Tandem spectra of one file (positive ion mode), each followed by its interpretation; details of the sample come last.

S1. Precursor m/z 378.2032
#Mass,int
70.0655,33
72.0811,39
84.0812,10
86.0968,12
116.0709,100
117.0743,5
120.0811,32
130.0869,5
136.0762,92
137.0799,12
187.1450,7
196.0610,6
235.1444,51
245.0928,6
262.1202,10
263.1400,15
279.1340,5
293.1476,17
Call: [M+H]+ of C19H27N3O5; a weak lead is Tyr-Val-Pro, CC(C)C(NC(=O)C(N)Cc1ccc(O)cc1)C(=O)N1CCCC1C(=O)O or something close to it. Estimated probability 0.52. Retention time: 1.7 min.
Ranked candidates for C19H27N3O5 [M+H]+: Val-Tyr-Pro, CC(C)C(N)C(=O)NC(Cc1ccc(O)cc1)C(=O)N1CCCC1C(=O)O (0.27); Tyr-Val-Pro, CC(C)C(NC(=O)C(N)Cc1ccc(O)cc1)C(=O)N1CCCC1C(=O)O (0.20); other (0.53)
Peak assignments: 279.1340 = C14H19N2O4+; 263.1400 = C14H19N2O3+; 262.1202 = C15H18O4+•; 245.0928 = C13H13N2O3+; 235.1444 = C13H19N2O2+; 196.0610 = C9H10NO4+; 187.1450 = C9H19N2O2+; 136.0762 = C8H10NO+; 130.0869 = C6H12NO2+; 120.0811 = C8H10N+; 116.0709 = C5H10NO2+; 86.0968 = C5H12N+; 84.0812 = C5H10N+; 72.0811 = C4H10N+; 70.0655 = C4H8N+

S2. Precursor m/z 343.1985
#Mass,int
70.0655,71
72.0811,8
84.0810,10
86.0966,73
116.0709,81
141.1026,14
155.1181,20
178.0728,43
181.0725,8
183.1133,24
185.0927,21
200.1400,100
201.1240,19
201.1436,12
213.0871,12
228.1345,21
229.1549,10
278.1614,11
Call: [M+H]+ of C15H26N4O5; a weak lead is Asn-Leu-Pro, CC(C)CC(NC(=O)C(N)CC(N)=O)C(=O)N1CCCC1C(=O)O or something close to it. Estimated probability 0.52. Retention time: 1.5 min.
Ranked candidates for C15H26N4O5 [M+H]+: Asn-Ile-Pro, CCC(C)C(NC(=O)C(N)CC(N)=O)C(=O)N1CCCC1C(=O)O (0.27); Asn-Leu-Pro, CC(C)CC(NC(=O)C(N)CC(N)=O)C(=O)N1CCCC1C(=O)O (0.09); other (0.64)
Peak assignments: 229.1549 = C11H21N2O3+; 228.1345 = C10H18N3O3+; 213.0871 = C9H13N2O4+; 201.1240 = C9H17N2O3+; 200.1400 = C9H18N3O2+; 185.0927 = C8H13N2O3+; 183.1133 = C9H15N2O2+; 181.0725 = C7H9N4O2+; 155.1181 = C8H15N2O+; 141.1026 = C7H13N2O+; 116.0709 = C5H10NO2+; 86.0966 = C5H12N+; 84.0810 = C5H10N+; 72.0811 = C4H10N+; 70.0655 = C4H8N+

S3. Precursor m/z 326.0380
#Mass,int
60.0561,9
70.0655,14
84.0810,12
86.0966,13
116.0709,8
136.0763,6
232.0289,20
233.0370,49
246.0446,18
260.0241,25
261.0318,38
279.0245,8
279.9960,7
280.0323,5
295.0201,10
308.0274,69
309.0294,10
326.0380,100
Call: [M+H]+ of C11H11N5O3S2, probably Urothion, CSc1c(C(O)CO)sc2nc3nc(N)[nH]c(=O)c3nc12. Estimated probability 0.76. Retention time: 1.7 min.
Ranked candidates for C11H11N5O3S2 [M+H]+: Urothion, CSc1c(C(O)CO)sc2nc3nc(N)[nH]c(=O)c3nc12 (0.76); other (0.24)
Peak assignments: 326.0380 = C11H12N5O3S2+ precursor; 308.0274 = C11H10N5O2S2+; 295.0201 = C10H9N5O2S2+•; 280.0323 = C10H10N5OS2+; 279.9960 = C9H6N5O2S2+; 279.0245 = C10H9N5OS2+•; 261.0318 = C10H7N5O2S+•; 260.0241 = C10H6N5O2S+; 246.0446 = C10H8N5OS+; 233.0370 = C9H7N5OS+•; 232.0289 = C9H6N5OS+; 136.0763 = C8H10NO+; 70.0655 = C4H8N+

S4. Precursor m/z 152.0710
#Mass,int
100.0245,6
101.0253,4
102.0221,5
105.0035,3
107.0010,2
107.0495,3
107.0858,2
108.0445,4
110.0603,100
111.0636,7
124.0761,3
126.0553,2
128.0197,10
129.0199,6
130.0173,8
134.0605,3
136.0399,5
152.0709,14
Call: Likely Acetaminophen, CC(=O)Nc1ccc(O)cc1 or a close isomer (C8H9NO2, [M+H]+). Class: Phenols. Estimated probability 0.87. Retention time: 1.6 min.
Ranked candidates for C8H9NO2 [M+H]+: Acetaminophen, CC(=O)Nc1ccc(O)cc1 (0.46); other (0.54)
Peak assignments: 152.0709 = C8H10NO2+ precursor; 136.0399 = C7H6NO2+; 110.0603 = C6H8NO+; 108.0445 = C6H6NO+

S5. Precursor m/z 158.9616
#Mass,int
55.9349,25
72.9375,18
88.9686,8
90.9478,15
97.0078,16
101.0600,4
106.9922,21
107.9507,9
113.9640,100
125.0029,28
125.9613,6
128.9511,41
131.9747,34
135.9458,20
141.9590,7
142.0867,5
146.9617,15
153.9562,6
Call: Likely inorganic or metal-containing ion. Estimated probability 0.80. Retention time: 1.5 min.

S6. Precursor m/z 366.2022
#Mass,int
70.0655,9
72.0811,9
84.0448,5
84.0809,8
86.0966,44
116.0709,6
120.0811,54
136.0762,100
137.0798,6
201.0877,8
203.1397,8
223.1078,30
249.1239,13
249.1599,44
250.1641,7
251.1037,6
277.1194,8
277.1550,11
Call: [M+H]+ of C18H27N3O5; a weak lead is Leu-Tyr-Ala, CC(C)CC(N)C(=O)NC(Cc1ccc(O)cc1)C(=O)NC(C)C(=O)O or something close to it. Estimated probability 0.51. Retention time: 1.5 min.
Ranked candidates for C18H27N3O5 [M+H]+: Leu-Tyr-Ala, CC(C)CC(N)C(=O)NC(Cc1ccc(O)cc1)C(=O)NC(C)C(=O)O (0.10); Ile-Tyr-Ala, CCC(C)C(N)C(=O)NC(Cc1ccc(O)cc1)C(=O)NC(C)C(=O)O (0.06); other (0.84)
Peak assignments: 277.1550 = C15H21N2O3+; 277.1194 = C14H17N2O4+; 251.1037 = C12H15N2O4+; 249.1599 = C14H21N2O2+; 249.1239 = C13H17N2O3+; 223.1078 = C11H15N2O3+; 203.1397 = C9H19N2O3+; 201.0877 = C8H13N2O4+; 136.0762 = C8H10NO+; 120.0811 = C8H10N+; 116.0709 = C5H10NO2+; 86.0966 = C5H12N+; 84.0809 = C5H10N+; 84.0448 = C4H6NO+; 72.0811 = C4H10N+; 70.0655 = C4H8N+

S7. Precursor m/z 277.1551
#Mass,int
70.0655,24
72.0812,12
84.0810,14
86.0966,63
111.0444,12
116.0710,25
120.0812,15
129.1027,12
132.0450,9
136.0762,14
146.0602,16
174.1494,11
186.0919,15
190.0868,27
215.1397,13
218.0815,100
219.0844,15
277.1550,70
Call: Best ion formula, uncertain: C15H21N2O3+. Estimated probability 0.75. Retention time: 1.5 min.
Peak assignments: 277.1550 = C15H21N2O3+ precursor; 218.0815 = C12H12NO3+; 190.0868 = C11H12NO2+; 186.0919 = C12H12NO+; 146.0602 = C9H8NO+; 136.0762 = C8H10NO+; 132.0450 = C8H6NO+; 129.1027 = C6H13N2O+; 120.0812 = C8H10N+; 116.0710 = C5H10NO2+; 111.0444 = C6H7O2+; 86.0966 = C5H12N+; 84.0810 = C5H10N+; 72.0812 = C4H10N+; 70.0655 = C4H8N+

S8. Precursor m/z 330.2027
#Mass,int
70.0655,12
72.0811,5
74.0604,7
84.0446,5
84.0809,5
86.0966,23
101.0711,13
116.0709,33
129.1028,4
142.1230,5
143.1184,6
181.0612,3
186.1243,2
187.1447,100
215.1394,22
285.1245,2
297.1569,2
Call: Ion C15H28N3O5+, likely [M+H]+ of C15H27N3O5; structure open. Estimated probability 0.98. Retention time: 1.7 min.
Ranked candidates for C15H27N3O5 [M+H]+: Thr-Ile-Pro, CCC(C)C(NC(=O)C(N)C(C)O)C(=O)N1CCCC1C(=O)O (0.17); Thr-Leu-Pro, CC(C)CC(NC(=O)C(N)C(C)O)C(=O)N1CCCC1C(=O)O (0.09); other (0.74)
Peak assignments: 215.1394 = C10H19N2O3+; 187.1447 = C9H19N2O2+; 143.1184 = C7H15N2O+; 142.1230 = C8H16NO+; 116.0709 = C5H10NO2+; 101.0711 = C4H9N2O+; 86.0966 = C5H12N+; 84.0809 = C5H10N+; 84.0446 = C4H6NO+; 74.0604 = C3H8NO+; 72.0811 = C4H10N+; 70.0655 = C4H8N+

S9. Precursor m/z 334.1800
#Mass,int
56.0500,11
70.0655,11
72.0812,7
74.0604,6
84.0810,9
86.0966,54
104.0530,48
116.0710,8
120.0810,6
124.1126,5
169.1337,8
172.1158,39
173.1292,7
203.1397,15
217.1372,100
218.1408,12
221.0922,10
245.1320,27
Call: [M+H]+ of C14H27N3O4S; a weak lead is Met-Leu-Ala, CSCCC(N)C(=O)NC(CC(C)C)C(=O)NC(C)C(=O)O or something close to it. Estimated probability 0.51. Retention time: 1.5 min.
Ranked candidates for C14H27N3O4S [M+H]+: Met-Leu-Ala, CSCCC(N)C(=O)NC(CC(C)C)C(=O)NC(C)C(=O)O (0.14); Met-Ile-Ala, CCC(C)C(NC(=O)C(N)CCSC)C(=O)NC(C)C(=O)O (0.09); other (0.77)
Peak assignments: 245.1320 = C11H21N2O2S+; 217.1372 = C10H21N2OS+; 203.1397 = C9H19N2O3+; 173.1292 = C8H17N2O2+; 172.1158 = C9H18NS+; 169.1337 = C9H17N2O+; 124.1126 = C8H14N+; 120.0810 = C8H10N+; 116.0710 = C5H10NO2+; 104.0530 = C4H10NS+; 86.0966 = C5H12N+; 84.0810 = C5H10N+; 74.0604 = C3H8NO+; 72.0812 = C4H10N+; 70.0655 = C4H8N+; 56.0500 = C3H6N+

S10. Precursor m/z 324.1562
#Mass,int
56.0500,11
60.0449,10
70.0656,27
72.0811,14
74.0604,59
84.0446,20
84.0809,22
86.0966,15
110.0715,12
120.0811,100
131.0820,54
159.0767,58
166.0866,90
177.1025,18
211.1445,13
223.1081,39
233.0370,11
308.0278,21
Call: Likely Thr-Gly-Phe, CC(O)C(N)C(=O)NCC(=O)NC(Cc1ccccc1)C(=O)O or a close isomer (C15H21N3O5, [M+H]+). Estimated probability 0.73. Retention time: 1.5 min.
Ranked candidates for C15H21N3O5 [M+H]+: Thr-Gly-Phe, CC(O)C(N)C(=O)NCC(=O)NC(Cc1ccccc1)C(=O)O (0.73); other (0.27)
Peak assignments: 223.1081 = C11H15N2O3+; 211.1445 = C11H19N2O2+; 177.1025 = C10H13N2O+; 166.0866 = C9H12NO2+; 159.0767 = C6H11N2O3+; 131.0820 = C5H11N2O2+; 120.0811 = C8H10N+; 110.0715 = C5H8N3+; 86.0966 = C5H12N+; 84.0809 = C5H10N+; 84.0446 = C4H6NO+; 74.0604 = C3H8NO+; 72.0811 = C4H10N+; 70.0656 = C4H8N+; 60.0449 = C2H6NO+; 56.0500 = C3H6N+

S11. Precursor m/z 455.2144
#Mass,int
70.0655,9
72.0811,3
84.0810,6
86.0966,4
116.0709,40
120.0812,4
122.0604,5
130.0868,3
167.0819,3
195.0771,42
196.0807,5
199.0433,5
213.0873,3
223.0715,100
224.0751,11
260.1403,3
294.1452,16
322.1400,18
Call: Low-mass fragments fit 116.0709 C5H10NO2+, 84.0810 C5H10N+, 70.0655 C4H8N+. Candidate ion formulas, none certain: C20H31N4O8+ (score 0.36, explains 100%). Retention time: 1.4 min.

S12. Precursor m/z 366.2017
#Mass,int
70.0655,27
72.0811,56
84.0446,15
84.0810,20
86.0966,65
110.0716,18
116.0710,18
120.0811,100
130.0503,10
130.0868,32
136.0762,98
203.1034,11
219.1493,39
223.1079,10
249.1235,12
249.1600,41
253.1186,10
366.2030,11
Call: [M+H]+ of C18H27N3O5; a weak lead is Val-Phe-Thr, CC(C)C(N)C(=O)NC(Cc1ccccc1)C(=O)NC(C(=O)O)C(C)O or something close to it. Class: Polypeptides. Estimated probability 0.68. Retention time: 1.7 min.
Ranked candidates for C18H27N3O5 [M+H]+: Val-Phe-Thr, CC(C)C(N)C(=O)NC(Cc1ccccc1)C(=O)NC(C(=O)O)C(C)O (0.68); other (0.32)
Peak assignments: 366.2030 = C18H28N3O5+ precursor; 253.1186 = C12H17N2O4+; 249.1600 = C14H21N2O2+; 249.1235 = C13H17N2O3+; 223.1079 = C11H15N2O3+; 219.1493 = C13H19N2O+; 203.1034 = C8H15N2O4+; 136.0762 = C8H10NO+; 130.0868 = C6H12NO2+; 130.0503 = C5H8NO3+; 120.0811 = C8H10N+; 116.0710 = C5H10NO2+; 110.0716 = C5H8N3+; 86.0966 = C5H12N+; 84.0810 = C5H10N+; 84.0446 = C4H6NO+; 72.0811 = C4H10N+; 70.0655 = C4H8N+

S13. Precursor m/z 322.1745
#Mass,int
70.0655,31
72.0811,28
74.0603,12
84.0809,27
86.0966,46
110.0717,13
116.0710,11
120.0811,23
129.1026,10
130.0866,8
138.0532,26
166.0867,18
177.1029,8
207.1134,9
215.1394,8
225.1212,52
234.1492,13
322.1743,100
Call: Ion C14H25N3NaO4+, likely [M+Na]+ of C14H25N3O4; structure open. Estimated probability 0.89. Retention time: 1.7 min.
Ranked candidates for C14H25N3O4 [M+Na]+: Leu-Ala-Pro, CC(C)CC(N)C(=O)NC(C)C(=O)N1CCCC1C(=O)O (0.15); Ile-Ala-Pro, CCC(C)C(N)C(=O)NC(C)C(=O)N1CCCC1C(=O)O (0.15); other (0.70)
Peak assignments: 322.1743 = C14H25N3NaO4+ precursor; 234.1492 = C14H20NO2+; 225.1212 = C9H18N2NaO3+; 215.1394 = C10H19N2O3+; 207.1134 = C11H15N2O2+; 177.1029 = C10H13N2O+; 166.0867 = C9H12NO2+; 138.0532 = C5H9NNaO2+; 130.0866 = C6H12NO2+; 129.1026 = C6H13N2O+; 120.0811 = C8H10N+; 116.0710 = C5H10NO2+; 110.0717 = C5H8N3+; 86.0966 = C5H12N+; 84.0809 = C5H10N+; 74.0603 = C3H8NO+; 72.0811 = C4H10N+; 70.0655 = C4H8N+

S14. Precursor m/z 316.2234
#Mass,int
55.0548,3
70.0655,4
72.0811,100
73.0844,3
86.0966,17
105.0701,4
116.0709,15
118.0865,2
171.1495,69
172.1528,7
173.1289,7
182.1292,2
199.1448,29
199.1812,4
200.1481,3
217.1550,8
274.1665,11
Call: Likely CC(C)C(N)C(=O)NC(C(=O)NC(C(=O)O)C(C)C)C(C)C or a close isomer (C15H29N3O4, [M+H]+). Estimated probability 0.71. Retention time: 1.7 min.
Ranked candidates for C15H29N3O4 [M+H]+: CC(C)C(N)C(=O)NC(C(=O)NC(C(=O)O)C(C)C)C(C)C (0.71); other (0.29)
Peak assignments: 217.1550 = C10H21N2O3+; 199.1812 = C11H23N2O+; 199.1448 = C10H19N2O2+; 173.1289 = C8H17N2O2+; 171.1495 = C9H19N2O+; 116.0709 = C5H10NO2+; 86.0966 = C5H12N+; 72.0811 = C4H10N+

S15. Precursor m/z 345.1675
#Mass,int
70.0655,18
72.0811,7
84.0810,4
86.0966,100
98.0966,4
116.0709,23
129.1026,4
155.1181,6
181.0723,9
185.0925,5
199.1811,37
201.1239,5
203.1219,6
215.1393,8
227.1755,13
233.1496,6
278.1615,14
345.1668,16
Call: Low-mass fragments fit 155.1181 C8H15N2O+, 116.0709 C5H10NO2+, 86.0966 C5H12N+, 72.0811 C4H10N+, 70.0655 C4H8N+. Retention time: 1.5 min.

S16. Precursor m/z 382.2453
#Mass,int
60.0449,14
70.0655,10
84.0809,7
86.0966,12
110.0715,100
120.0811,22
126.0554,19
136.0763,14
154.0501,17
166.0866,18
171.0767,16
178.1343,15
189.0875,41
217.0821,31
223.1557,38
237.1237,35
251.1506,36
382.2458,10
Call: [M+H]+ of C18H31N5O4; a weak lead is CCC(C)C(NC(=O)C(Cc1cnc[nH]1)NC(=O)C(N)CC(C)C)C(=O)O or something close to it. Estimated probability 0.51. Retention time: 1.5 min.
Peak assignments: 382.2458 = C18H32N5O4+ precursor; 251.1506 = C12H19N4O2+; 237.1237 = C12H17N2O3+; 223.1557 = C11H19N4O+; 189.0875 = C7H13N2O4+; 178.1343 = C10H16N3+; 171.0767 = C7H11N2O3+; 166.0866 = C9H12NO2+; 154.0501 = C7H8NO3+; 136.0763 = C8H10NO+; 126.0554 = C6H8NO2+; 120.0811 = C8H10N+; 110.0715 = C5H8N3+; 86.0966 = C5H12N+; 84.0809 = C5H10N+; 70.0655 = C4H8N+; 60.0449 = C2H6NO+

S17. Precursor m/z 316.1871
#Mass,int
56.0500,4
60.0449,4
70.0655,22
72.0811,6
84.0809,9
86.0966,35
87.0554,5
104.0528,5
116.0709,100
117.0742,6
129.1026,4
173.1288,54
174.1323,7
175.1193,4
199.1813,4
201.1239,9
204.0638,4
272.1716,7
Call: [M+H]+ of C14H25N3O5; a weak lead is Ser-Leu-Pro, CC(C)CC(NC(=O)C(N)CO)C(=O)N1CCCC1C(=O)O or something close to it. Estimated probability 0.52. Retention time: 1.5 min.
Ranked candidates for C14H25N3O5 [M+H]+: Ser-Ile-Pro, CCC(C)C(NC(=O)C(N)CO)C(=O)N1CCCC1C(=O)O (0.17); Ser-Leu-Pro, CC(C)CC(NC(=O)C(N)CO)C(=O)N1CCCC1C(=O)O (0.05); Ile-Ser-Pro, CCC(C)C(N)C(=O)NC(CO)C(=O)N1CCCC1C(=O)O (0.05); other (0.73)
Peak assignments: 201.1239 = C9H17N2O3+; 173.1288 = C8H17N2O2+; 116.0709 = C5H10NO2+; 87.0554 = C3H7N2O+; 86.0966 = C5H12N+; 84.0809 = C5H10N+; 72.0811 = C4H10N+; 70.0655 = C4H8N+

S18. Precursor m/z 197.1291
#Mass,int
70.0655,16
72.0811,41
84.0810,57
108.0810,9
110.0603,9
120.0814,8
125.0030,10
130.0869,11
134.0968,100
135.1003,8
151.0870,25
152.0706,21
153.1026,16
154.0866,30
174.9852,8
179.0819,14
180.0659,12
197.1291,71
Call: Ion C10H17N2O2+, likely [M+H]+ of C10H16N2O2; structure open. This scan alone may not settle the call. Estimated probability 0.87. Retention time: 1.8 min.
Ranked candidates for C10H16N2O2 [M+H]+: alpha-Amino-1H-pyrrole-1-hexanoic acid, NC(CCCCn1cccc1)C(=O)O (0.35); Amyclenomycin, NC1C=CC(CCC(N)C(=O)O)C=C1 (0.03); other (0.62)
Peak assignments: 197.1291 = C10H17N2O2+ precursor; 154.0866 = C8H12NO2+; 153.1026 = C8H13N2O+; 152.0706 = C8H10NO2+; 151.0870 = C8H11N2O+; 134.0968 = C9H12N+; 130.0869 = C6H12NO2+; 120.0814 = C8H10N+; 110.0603 = C6H8NO+; 108.0810 = C7H10N+; 84.0810 = C5H10N+; 72.0811 = C4H10N+; 70.0655 = C4H8N+

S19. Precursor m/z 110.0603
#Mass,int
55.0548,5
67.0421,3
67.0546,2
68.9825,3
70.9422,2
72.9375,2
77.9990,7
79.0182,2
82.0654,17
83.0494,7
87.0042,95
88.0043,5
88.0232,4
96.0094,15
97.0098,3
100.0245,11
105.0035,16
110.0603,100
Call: Best ion formula, uncertain: C6H8NO+. This scan alone may not settle the call. Some main peaks are unassigned, so the spectrum may be mixed. Retention time: 1.7 min.

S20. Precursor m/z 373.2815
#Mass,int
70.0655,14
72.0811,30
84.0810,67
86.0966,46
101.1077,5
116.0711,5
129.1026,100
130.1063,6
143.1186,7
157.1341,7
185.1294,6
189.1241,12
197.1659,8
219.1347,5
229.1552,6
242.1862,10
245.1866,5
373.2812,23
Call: [M+H]+ of C18H36N4O4; a weak lead is Lys-Ile-Leu, CCC(C)C(NC(=O)C(N)CCCCN)C(=O)NC(CC(C)C)C(=O)O or something close to it. Class: Polypeptides. Estimated probability 0.52. Retention time: 1.7 min.
Peak assignments: 373.2812 = C18H37N4O4+ precursor; 245.1866 = C12H25N2O3+; 242.1862 = C12H24N3O2+; 229.1552 = C11H21N2O3+; 219.1347 = C9H19N2O4+; 197.1659 = C11H21N2O+; 189.1241 = C8H17N2O3+; 185.1294 = C9H17N2O2+; 157.1341 = C8H17N2O+; 143.1186 = C7H15N2O+; 129.1026 = C6H13N2O+; 116.0711 = C5H10NO2+; 101.1077 = C5H13N2+; 86.0966 = C5H12N+; 84.0810 = C5H10N+; 72.0811 = C4H10N+; 70.0655 = C4H8N+

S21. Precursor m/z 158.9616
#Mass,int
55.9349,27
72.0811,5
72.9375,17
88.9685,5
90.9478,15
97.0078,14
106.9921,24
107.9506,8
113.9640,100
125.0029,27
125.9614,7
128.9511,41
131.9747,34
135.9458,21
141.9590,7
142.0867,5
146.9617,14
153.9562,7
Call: Likely inorganic or metal-containing ion. Estimated probability 0.80. Retention time: 1.7 min.

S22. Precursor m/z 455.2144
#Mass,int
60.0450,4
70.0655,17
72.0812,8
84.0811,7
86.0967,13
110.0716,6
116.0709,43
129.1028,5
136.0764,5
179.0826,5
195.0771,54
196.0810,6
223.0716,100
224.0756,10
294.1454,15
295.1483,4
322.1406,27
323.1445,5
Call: Low-mass fragments fit 136.0764 C8H10NO+, 116.0709 C5H10NO2+, 110.0716 C5H8N3+, 86.0967 C5H12N+, 84.0811 C5H10N+, 72.0812 C4H10N+, 70.0655 C4H8N+. Candidate ion formulas, none certain: C20H31N4O8+ (score 0.26, explains 94%). Retention time: 1.6 min.

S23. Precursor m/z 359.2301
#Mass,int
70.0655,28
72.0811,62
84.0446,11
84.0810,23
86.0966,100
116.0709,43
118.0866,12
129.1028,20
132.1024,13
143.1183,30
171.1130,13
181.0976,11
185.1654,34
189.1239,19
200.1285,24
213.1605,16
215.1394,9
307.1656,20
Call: Ion C16H31N4O5+, likely [M+H]+ of C16H30N4O5; structure open. This scan alone may not settle the call. Estimated probability 0.81. Retention time: 1.5 min.
Peak assignments: 215.1394 = C10H19N2O3+; 213.1605 = C11H21N2O2+; 200.1285 = C10H18NO3+; 189.1239 = C8H17N2O3+; 185.1654 = C10H21N2O+; 181.0976 = C9H13N2O2+; 171.1130 = C8H15N2O2+; 143.1183 = C7H15N2O+; 132.1024 = C6H14NO2+; 129.1028 = C6H13N2O+; 118.0866 = C5H12NO2+; 116.0709 = C5H10NO2+; 86.0966 = C5H12N+; 84.0810 = C5H10N+; 84.0446 = C4H6NO+; 72.0811 = C4H10N+; 70.0655 = C4H8N+

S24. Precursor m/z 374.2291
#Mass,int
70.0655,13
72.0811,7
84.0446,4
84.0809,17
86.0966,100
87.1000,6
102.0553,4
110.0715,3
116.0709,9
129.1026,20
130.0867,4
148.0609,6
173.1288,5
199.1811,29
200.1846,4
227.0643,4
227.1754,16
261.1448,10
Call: [M+H]+ of C17H31N3O6; a weak lead is Ile-Ile-Glu, CCC(C)C(N)C(=O)NC(C(=O)NC(CCC(=O)O)C(=O)O)C(C)CC or something close to it. Estimated probability 0.51. Retention time: 1.4 min.
Ranked candidates for C17H31N3O6 [M+H]+: Ile-Ile-Glu, CCC(C)C(N)C(=O)NC(C(=O)NC(CCC(=O)O)C(=O)O)C(C)CC (0.16); Leu-Leu-Glu, CC(C)CC(N)C(=O)NC(CC(C)C)C(=O)NC(CCC(=O)O)C(=O)O (0.10); Ile-Leu-Glu, CCC(C)C(N)C(=O)NC(CC(C)C)C(=O)NC(CCC(=O)O)C(=O)O (0.07); Leu-Ile-Glu, CCC(C)C(NC(=O)C(N)CC(C)C)C(=O)NC(CCC(=O)O)C(=O)O (0.05); other (0.62)
Peak assignments: 261.1448 = C11H21N2O5+; 227.1754 = C12H23N2O2+; 199.1811 = C11H23N2O+; 173.1288 = C8H17N2O2+; 148.0609 = C5H10NO4+; 129.1026 = C6H13N2O+; 116.0709 = C5H10NO2+; 102.0553 = C4H8NO2+; 86.0966 = C5H12N+; 84.0809 = C5H10N+; 72.0811 = C4H10N+; 70.0655 = C4H8N+

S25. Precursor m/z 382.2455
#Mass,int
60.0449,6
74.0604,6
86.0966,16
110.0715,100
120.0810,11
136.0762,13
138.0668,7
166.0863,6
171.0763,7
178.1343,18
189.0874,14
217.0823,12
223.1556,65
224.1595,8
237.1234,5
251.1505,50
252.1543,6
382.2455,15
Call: [M+H]+ of C18H31N5O4; a weak lead is CCC(C)C(NC(=O)C(NC(=O)C(N)Cc1cnc[nH]1)C(C)CC)C(=O)O or something close to it. Estimated probability 0.52. Retention time: 1.7 min.
Ranked candidates for C18H31N5O4 [M+H]+: CC(C)CC(NC(=O)C(CC(C)C)NC(=O)C(N)Cc1cnc[nH]1)C(=O)O (0.16); CCC(C)C(NC(=O)C(CC(C)C)NC(=O)C(N)Cc1cnc[nH]1)C(=O)O (0.08); CCC(C)C(NC(=O)C(NC(=O)C(N)Cc1cnc[nH]1)C(C)CC)C(=O)O (0.08); CCC(C)C(NC(=O)C(N)Cc1cnc[nH]1)C(=O)NC(CC(C)C)C(=O)O (0.06); other (0.62)
Peak assignments: 382.2455 = C18H32N5O4+ precursor; 251.1505 = C12H19N4O2+; 237.1234 = C12H17N2O3+; 223.1556 = C11H19N4O+; 189.0874 = C7H13N2O4+; 178.1343 = C10H16N3+; 171.0763 = C7H11N2O3+; 166.0863 = C9H12NO2+; 138.0668 = C6H8N3O+; 136.0762 = C8H10NO+; 120.0810 = C8H10N+; 110.0715 = C5H8N3+; 86.0966 = C5H12N+; 74.0604 = C3H8NO+; 60.0449 = C2H6NO+

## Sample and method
Sample origin: Homo sapiens
MS platform: Q Exactive
Preparation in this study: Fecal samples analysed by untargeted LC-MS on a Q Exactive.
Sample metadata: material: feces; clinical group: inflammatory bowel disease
Study: IBD Stool Samples Metabolomics
Tags: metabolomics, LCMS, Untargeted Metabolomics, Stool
